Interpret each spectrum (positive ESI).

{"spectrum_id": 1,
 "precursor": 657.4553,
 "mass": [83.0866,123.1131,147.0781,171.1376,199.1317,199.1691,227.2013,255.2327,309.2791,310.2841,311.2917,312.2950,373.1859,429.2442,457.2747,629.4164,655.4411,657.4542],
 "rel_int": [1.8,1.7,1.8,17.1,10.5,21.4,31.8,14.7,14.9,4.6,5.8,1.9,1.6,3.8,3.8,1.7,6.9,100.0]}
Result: [M+Na]+ of C34H66O10; a weak lead is CCCCCCCCCCCCCCCCCC(=O)OCCOCCOCCOCCOCCOCCOCCOC(C)=O or something close to it. This scan alone may not settle the call. It comes off at 433 s.
Fragment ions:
- 83.0866 C6H11+
- 147.0781 C8H12NaO+
- 171.1376 C10H19O2+
- 199.1691 C12H23O2+
- 227.2013 C14H27O2+
- 255.2327 C16H31O2+
- 309.2791 C20H37O2+
- 373.1859 C16H30NaO8+
- 429.2442 C20H38NaO8+
- 457.2747 C22H42NaO8+
- 657.4542 C34H66NaO10+ (precursor)
Candidates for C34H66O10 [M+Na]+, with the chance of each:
- CCCCCCCCCCCCCCCCCC(=O)OCCOCCOCCOCCOCCOCCOCCOC(C)=O, p=58%
- none of these, p=42%

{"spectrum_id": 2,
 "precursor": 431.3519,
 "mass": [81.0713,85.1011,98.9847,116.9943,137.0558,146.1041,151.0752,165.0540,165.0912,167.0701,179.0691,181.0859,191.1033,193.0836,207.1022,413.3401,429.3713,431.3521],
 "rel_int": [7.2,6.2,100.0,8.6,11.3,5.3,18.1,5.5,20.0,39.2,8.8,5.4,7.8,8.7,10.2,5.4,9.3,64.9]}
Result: Tentative composition C28H47O3+. This scan alone may not settle the call. It comes off at 501 s.

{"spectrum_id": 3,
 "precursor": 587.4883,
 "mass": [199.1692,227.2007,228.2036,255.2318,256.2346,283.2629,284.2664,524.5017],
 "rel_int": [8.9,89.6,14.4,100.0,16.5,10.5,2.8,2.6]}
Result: Tentative composition C34H67O7+. It comes off at 518 s.
Fragment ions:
- 199.1692 C12H23O2+
- 227.2007 C14H27O2+
- 255.2318 C16H31O2+
- 283.2629 C18H35O2+

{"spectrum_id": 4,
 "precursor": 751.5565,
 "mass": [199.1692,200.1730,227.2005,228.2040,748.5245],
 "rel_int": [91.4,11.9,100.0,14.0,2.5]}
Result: Tentative composition C40H79O12+. This ion alone may not settle the call. It comes off at 416 s.
Fragment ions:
- 199.1692 C12H23O2+
- 227.2005 C14H27O2+

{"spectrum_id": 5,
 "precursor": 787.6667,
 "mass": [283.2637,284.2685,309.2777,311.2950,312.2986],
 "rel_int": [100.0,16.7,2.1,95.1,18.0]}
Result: [M+H]+ of C46H90O9; a weak lead is CCCCCCCCCCCCCCCCCC(=O)OCCOCCOCCOCCOCCOCCOC(=O)CCCCCCCCCCCCCCC or something close to it. It comes off at 531 s.
Fragment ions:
- 283.2637 C18H35O2+
- 311.2950 C20H39O2+
Candidates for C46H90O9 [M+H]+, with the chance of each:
- CCCCCCCCCCCCCCCCCC(=O)OCCOCCOCCOCCOCCOCCOC(=O)CCCCCCCCCCCCCCC, p=65%
- none of these, p=35%

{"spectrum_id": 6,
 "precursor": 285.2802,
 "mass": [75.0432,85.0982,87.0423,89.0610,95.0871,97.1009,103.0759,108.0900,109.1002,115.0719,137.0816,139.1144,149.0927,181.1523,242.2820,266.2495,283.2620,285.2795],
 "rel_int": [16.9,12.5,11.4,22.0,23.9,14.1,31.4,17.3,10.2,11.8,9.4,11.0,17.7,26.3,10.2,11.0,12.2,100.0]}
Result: Likely formula C18H36O2 ([M+H]+, ion C18H37O2+). It comes off at 438 s.

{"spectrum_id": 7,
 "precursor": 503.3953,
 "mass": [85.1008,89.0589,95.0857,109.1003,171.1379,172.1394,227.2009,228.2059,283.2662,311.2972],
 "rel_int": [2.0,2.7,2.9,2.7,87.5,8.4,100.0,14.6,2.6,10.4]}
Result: [M+H]+ of C28H54O7; a weak lead is CCCCCCCCCCCC(=O)OCCOCCOCCOCCOC(=O)CCCCCCC or something close to it. It comes off at 428 s.
Fragment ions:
- 171.1379 C10H19O2+
- 227.2009 C14H27O2+
Candidates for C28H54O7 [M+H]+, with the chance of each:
- CCCCCCCCCCCC(=O)OCCOCCOCCOCCOC(=O)CCCCCCC, p=67%
- none of these, p=33%

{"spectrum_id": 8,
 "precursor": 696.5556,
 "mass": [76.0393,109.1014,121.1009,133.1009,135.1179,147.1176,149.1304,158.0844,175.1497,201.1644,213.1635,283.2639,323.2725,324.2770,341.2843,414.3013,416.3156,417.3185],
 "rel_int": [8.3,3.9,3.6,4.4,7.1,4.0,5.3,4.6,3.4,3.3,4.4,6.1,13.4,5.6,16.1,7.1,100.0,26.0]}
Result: Likely CCCCCC=CCC=CCCCCCCCC(=O)OC1CCC2(C)C(CCC3C2CCC2(C)C(C(C)CCC(=O)NCC(=O)O)CCC32)C1 or a close isomer (C44H73NO5, [M+H]+). It comes off at 532 s.
Fragment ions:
- 76.0393 C2H6NO2+
- 133.1009 C10H13+
- 135.1179 C10H15+
- 213.1635 C16H21+
- 283.2639 C18H35O2+
- 323.2725 C24H35+
- 341.2843 C24H37O+
- 414.3013 C26H40NO3+
- 416.3156 C26H42NO3+
Candidates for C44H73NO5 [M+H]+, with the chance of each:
- CCCCCC=CCC=CCCCCCCCC(=O)OC1CCC2(C)C(CCC3C2CCC2(C)C(C(C)CCC(=O)NCC(=O)O)CCC32)C1, p=73%
- none of these, p=27%

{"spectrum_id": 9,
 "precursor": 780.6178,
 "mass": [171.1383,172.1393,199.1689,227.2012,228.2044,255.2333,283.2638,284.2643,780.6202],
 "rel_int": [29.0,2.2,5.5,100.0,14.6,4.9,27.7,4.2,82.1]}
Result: Tentative composition C42H86NO11+. It comes off at 456 s.
Fragment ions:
- 171.1383 C10H19O2+
- 199.1689 C12H23O2+
- 227.2012 C14H27O2+
- 255.2333 C16H31O2+
- 283.2638 C18H35O2+
- 780.6202 C42H86NO11+ (precursor)
Candidates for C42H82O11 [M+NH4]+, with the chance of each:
- CCCCCCCCCCCCCC(=O)OCCOCCOCCOCCOCCOCCOCCOCCOC(=O)CCCCCCCCCCC (in silico), p=14%
- none of these, p=86%

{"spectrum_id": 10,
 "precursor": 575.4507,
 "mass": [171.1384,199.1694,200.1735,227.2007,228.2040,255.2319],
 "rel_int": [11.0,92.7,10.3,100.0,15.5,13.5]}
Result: Likely CCCCCCCCCCCC(=O)OCCOCCOCCOCCOCCOC(=O)CCCCCCCCC or a close isomer (C32H62O8, [M+H]+). Likely class: Glycerolipids. It comes off at 448 s.
Fragment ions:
- 171.1384 C10H19O2+
- 199.1694 C12H23O2+
- 227.2007 C14H27O2+
- 255.2319 C16H31O2+
Candidates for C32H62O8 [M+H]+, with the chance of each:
- CCCCCCCCCCCC(=O)OCCOCCOCCOCCOCCOC(=O)CCCCCCCCC, p=71%
- none of these, p=29%

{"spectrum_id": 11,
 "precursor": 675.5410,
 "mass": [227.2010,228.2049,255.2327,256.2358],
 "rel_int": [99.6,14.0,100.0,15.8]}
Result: Tentative composition C42H73O6+. The selected precursor is its M+2 isotope peak. It comes off at 498 s.

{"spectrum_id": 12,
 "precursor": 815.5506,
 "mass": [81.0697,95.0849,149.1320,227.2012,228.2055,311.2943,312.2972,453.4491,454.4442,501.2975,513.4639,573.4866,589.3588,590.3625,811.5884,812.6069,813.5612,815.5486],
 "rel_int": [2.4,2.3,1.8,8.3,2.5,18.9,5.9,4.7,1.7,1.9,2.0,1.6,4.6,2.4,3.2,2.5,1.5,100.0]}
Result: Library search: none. Formula: undetermined. Low-mass fragments fit 149.1320 C11H17+, 95.0849 C7H11+, 81.0697 C6H9+. It comes off at 445 s.

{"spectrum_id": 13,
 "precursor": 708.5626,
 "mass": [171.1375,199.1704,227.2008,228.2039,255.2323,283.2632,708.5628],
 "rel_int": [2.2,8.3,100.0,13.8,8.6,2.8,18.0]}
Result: [M+NH4]+ of C38H74O10; a weak lead is CCCCCCCCCCCC(=O)OCCOCCOCCOCCOCCOCCOCCOC(=O)CCCCCCCCCCC or something close to it. It comes off at 464 s.
Fragment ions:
- 199.1704 C12H23O2+
- 227.2008 C14H27O2+
- 255.2323 C16H31O2+
- 708.5628 C38H78NO10+ (precursor)
Candidates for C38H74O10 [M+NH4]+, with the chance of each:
- CCCCCCCCCCCC(=O)OCCOCCOCCOCCOCCOCCOCCOC(=O)CCCCCCCCCCC, p=67%
- none of these, p=33%

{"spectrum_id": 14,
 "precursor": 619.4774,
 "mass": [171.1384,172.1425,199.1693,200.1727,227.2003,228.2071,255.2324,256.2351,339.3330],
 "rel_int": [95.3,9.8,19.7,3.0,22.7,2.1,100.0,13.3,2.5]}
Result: Tentative composition C34H67O9+. This ion alone may not settle the call. It comes off at 443 s.
Fragment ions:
- 171.1384 C10H19O2+
- 199.1693 C12H23O2+
- 227.2003 C14H27O2+
- 255.2324 C16H31O2+

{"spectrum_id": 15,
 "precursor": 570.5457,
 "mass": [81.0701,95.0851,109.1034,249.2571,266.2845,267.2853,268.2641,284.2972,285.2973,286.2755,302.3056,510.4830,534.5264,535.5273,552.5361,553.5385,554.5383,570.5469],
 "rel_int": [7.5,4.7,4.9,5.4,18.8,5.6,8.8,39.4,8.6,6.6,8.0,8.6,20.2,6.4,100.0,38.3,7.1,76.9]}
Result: Tentatively the lipid Cer 35:0;O3 (C35H71NO4, [M+H]+). It comes off at 514 s.
Fragment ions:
- 81.0701 C6H9+
- 95.0851 C7H11+
- 249.2571 C18H33+
- 266.2845 C18H36N+
- 268.2641 C17H34NO+
- 286.2755 C17H36NO2+
- 302.3056 C18H40NO2+
- 534.5264 C35H68NO2+ (loss of 2 H2O)
- 552.5361 C35H70NO3+ (loss of H2O)
- 570.5469 C35H72NO4+ (precursor)

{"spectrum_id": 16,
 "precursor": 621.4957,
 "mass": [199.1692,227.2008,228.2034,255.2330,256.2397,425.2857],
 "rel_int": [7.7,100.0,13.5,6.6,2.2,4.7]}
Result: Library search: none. Candidate ion formulas, none certain: C34H69O9+ (score 0.19, explains 66%). It comes off at 479 s.

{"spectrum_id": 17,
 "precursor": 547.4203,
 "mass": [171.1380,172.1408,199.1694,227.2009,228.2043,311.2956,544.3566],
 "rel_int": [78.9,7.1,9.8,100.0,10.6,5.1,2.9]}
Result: [M+H]+ of C30H58O8; a weak lead is CCCCCCCCCCCC(=O)OCCOCCOCCOCCOCCOC(=O)CCCCCCC or something close to it. Likely class: Glycerolipids. It comes off at 416 s.
Fragment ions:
- 171.1380 C10H19O2+
- 199.1694 C12H23O2+
- 227.2009 C14H27O2+
- 311.2956 C20H39O2+
Candidates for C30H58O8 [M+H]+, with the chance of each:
- CCCCCCCCCCCC(=O)OCCOCCOCCOCCOCCOC(=O)CCCCCCC, p=70%
- CCCCCCCCCCCC(=O)OCCOCCOCCOCCOCCOC(=O)C(CC)CCCC, p=8%
- none of these, p=22%

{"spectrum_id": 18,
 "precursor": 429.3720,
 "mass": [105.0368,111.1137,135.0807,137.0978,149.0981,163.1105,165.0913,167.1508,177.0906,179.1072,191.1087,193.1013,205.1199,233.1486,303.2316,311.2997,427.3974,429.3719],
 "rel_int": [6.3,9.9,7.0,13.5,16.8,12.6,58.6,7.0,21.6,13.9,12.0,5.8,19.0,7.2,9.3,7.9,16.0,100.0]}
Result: Ion formula C29H49O2+; adduct and structure open. It comes off at 534 s.

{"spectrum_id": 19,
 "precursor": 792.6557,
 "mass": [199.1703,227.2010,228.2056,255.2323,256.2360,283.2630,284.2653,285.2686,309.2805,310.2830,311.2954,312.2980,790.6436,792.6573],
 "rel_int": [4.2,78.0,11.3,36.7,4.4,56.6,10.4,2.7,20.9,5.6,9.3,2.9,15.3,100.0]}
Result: Tentative composition C44H90NO10+. It comes off at 521 s.
Fragment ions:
- 199.1703 C12H23O2+
- 227.2010 C14H27O2+
- 255.2323 C16H31O2+
- 283.2630 C18H35O2+
- 309.2805 C20H37O2+
- 311.2954 C20H39O2+
- 792.6573 C44H90NO10+ (precursor)
Candidates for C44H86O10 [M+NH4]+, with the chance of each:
- CCCCCCCCCCCCCCCCCC(=O)OCCOCCOCCOCCOCCOCCOCCOC(=O)CCCCCCCCCCC, p=44%
- none of these, p=56%

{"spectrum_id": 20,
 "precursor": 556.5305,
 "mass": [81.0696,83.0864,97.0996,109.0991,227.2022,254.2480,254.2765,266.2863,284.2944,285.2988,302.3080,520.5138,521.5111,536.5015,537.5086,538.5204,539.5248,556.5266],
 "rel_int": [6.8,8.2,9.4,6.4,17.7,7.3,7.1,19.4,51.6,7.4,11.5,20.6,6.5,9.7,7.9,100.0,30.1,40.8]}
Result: Likely the lipid Cer 34:0;O3 (C34H69NO4, [M+H]+). It comes off at 504 s.
Fragment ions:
- 81.0696 C6H9+
- 83.0864 C6H11+
- 254.2480 C16H32NO+
- 284.2944 C18H38NO+
- 538.5204 C34H68NO3+ (loss of H2O)
- 556.5266 C34H70NO4+ (precursor)

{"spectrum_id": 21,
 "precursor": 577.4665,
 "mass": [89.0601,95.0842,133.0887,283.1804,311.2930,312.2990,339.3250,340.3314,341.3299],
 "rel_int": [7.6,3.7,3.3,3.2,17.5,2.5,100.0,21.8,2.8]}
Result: Tentative composition C32H65O8+. This ion alone may not settle the call. It comes off at 443 s.
Fragment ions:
- 311.2930 C20H39O2+
- 339.3250 C22H43O2+

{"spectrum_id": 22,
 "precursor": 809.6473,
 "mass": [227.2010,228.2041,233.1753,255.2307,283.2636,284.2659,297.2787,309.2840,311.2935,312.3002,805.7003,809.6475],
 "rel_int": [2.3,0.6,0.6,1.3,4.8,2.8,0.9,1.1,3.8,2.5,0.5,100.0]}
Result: [M+Na]+ of C46H90O9; a weak lead is CCCCCCCCCCCCCCCCCC(=O)OCCOCCOCCOCCOCCOCCOC(=O)CCCCCCCCCCCCCCC or something close to it. This ion alone may not settle the call. It comes off at 529 s.
Fragment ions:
- 227.2010 C14H27O2+
- 233.1753 C12H25O4+
- 255.2307 C16H31O2+
- 283.2636 C18H35O2+
- 297.2787 C19H37O2+
- 311.2935 C20H39O2+
- 809.6475 C46H90NaO9+ (precursor)

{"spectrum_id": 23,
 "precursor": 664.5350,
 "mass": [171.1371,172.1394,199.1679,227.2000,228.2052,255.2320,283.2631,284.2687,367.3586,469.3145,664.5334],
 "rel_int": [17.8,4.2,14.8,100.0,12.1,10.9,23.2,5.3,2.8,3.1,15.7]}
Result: [M+NH4]+ of C36H70O9; a weak lead is CCCCCCCCCCCCCCCC(=O)OCCOCCOCCOCCOCCOCCOC(=O)CCCCCCC or something close to it. It comes off at 473 s.
Fragment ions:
- 171.1371 C10H19O2+
- 227.2000 C14H27O2+
- 255.2320 C16H31O2+
- 283.2631 C18H35O2+
- 664.5334 C36H74NO9+ (precursor)
Candidates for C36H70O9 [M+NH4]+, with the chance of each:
- CCCCCCCCCCCCCCCC(=O)OCCOCCOCCOCCOCCOCCOC(=O)CCCCCCC, p=29%
- CCCCCCCCCCCC(=O)OCCOCCOCCOCCOCCOCCOC(=O)CCCCCCCCCCC, p=28%
- CCCCCCCCCCCCCC(=O)OCCOCCOCCOCCOCCOCCOC(=O)CCCCCCCCC (in silico), p=4%
- none of these, p=39%

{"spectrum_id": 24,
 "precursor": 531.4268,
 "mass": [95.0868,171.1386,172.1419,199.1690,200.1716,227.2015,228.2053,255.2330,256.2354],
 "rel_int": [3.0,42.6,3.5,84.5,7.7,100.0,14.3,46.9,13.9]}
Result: Tentative composition C30H59O7+. It comes off at 459 s.
Fragment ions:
- 171.1386 C10H19O2+
- 199.1690 C12H23O2+
- 227.2015 C14H27O2+
- 255.2330 C16H31O2+
Candidates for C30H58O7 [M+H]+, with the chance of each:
- CCCCCCCCCCCC(=O)OCCOCCOCCOCCOC(=O)CCCCCCCCC, p=48%
- none of these, p=52%

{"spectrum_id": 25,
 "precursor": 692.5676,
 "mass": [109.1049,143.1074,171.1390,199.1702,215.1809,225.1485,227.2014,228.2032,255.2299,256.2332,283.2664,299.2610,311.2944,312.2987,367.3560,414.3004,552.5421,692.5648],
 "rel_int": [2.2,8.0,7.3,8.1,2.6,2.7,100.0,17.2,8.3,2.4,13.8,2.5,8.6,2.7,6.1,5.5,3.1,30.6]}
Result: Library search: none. Formula: undetermined. Low-mass fragments fit 171.1390 C10H19O2+, 143.1074 C8H15O2+. It comes off at 472 s.

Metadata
Sample origin: Homo sapiens
MS platform: maXis
Study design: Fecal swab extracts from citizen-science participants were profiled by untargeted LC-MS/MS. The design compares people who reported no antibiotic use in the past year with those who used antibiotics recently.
Material: feces (swab extract)
Method: RP C18 LC-MS/MS positive, maXis qTOF
Extract: 90% ethanol
Dataset: AMG 500 antibiotics 09222016
Tags: Fecal, American Gut, antibiotic
